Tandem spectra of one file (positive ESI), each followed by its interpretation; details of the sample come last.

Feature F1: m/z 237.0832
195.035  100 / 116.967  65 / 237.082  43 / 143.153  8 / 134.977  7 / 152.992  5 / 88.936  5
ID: Reads as calcium adduct ion (CaC8H21O3S+). Estimated probability 0.93. Eluted at 1.2 min.

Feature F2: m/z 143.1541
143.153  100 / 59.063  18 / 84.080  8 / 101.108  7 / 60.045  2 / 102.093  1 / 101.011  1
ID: Likely formula C8H18N2 ([M+H]+, ion C8H19N2+). Eluted at 1.2 min.

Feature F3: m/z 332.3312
332.332  100 <precursor> / 119.086  22 <C9H11+> / 212.237  17 <C14H30N+ (C9H12 lost)> / 91.054  2 <C7H7+> / 58.068  2 / 117.070  2 <C9H9+> / 214.253  1 <C14H32N+ (C9H10 lost)> / 149.058  1
ID: Likely dodecyl-[(4-ethylphenyl)methyl]-dimethylazanium, CCCCCCCCCCCC[N+](C)(C)Cc1ccc(CC)cc1 or a close isomer (C23H42N, [M]+). Class: Benzene and substituted derivatives. Estimated probability 0.71. Eluted at 1.2 min.
Candidates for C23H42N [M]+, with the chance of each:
  0.71 dodecyl-[(4-ethylphenyl)methyl]-dimethylazanium, CCCCCCCCCCCC[N+](C)(C)Cc1ccc(CC)cc1
  0.29 none of these

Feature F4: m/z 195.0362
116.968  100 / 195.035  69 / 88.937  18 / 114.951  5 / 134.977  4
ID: Reads as inorganic or metal-containing ion. This scan alone may not settle the call. Estimated probability 0.78. Eluted at 1.6 min.

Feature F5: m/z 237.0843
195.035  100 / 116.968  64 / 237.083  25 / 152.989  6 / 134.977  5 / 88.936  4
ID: Reads as calcium adduct ion (CaC8H21O3S+). Estimated probability 0.93. Eluted at 2.3 min.

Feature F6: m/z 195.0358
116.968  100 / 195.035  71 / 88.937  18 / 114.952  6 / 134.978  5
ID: Reads as inorganic or metal-containing ion. Estimated probability 0.80. Eluted at 1.4 min.

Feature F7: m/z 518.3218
518.323  100 <precursor> / 459.249  43 <C21H41NaO7P+ (C3H9N lost)> / 499.357  17 / 463.304  8 / 313.275  7 <C19H37O3+> / 146.981  5 / 441.321  4 / 458.346  3 / 104.107  2 <C5H14NO+>
ID: Likely the lipid LPC 16:0 (C24H50NO7P, [M+Na]+). Estimated probability 0.75. Eluted at 1.5 min.

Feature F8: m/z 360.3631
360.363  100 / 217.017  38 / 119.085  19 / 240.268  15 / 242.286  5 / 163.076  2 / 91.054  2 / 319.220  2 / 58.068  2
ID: Best ion formula, uncertain: C25H46N+. The call may need more than this one scan. Eluted at 2.2 min.

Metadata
Organism: Rattus norvegicus
Preparation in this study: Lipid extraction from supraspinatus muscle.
Sample metadata: time: 30 days after surgery; material: supraspinatus muscle; health: rotator cuff tear; setting: left shoulder
Project: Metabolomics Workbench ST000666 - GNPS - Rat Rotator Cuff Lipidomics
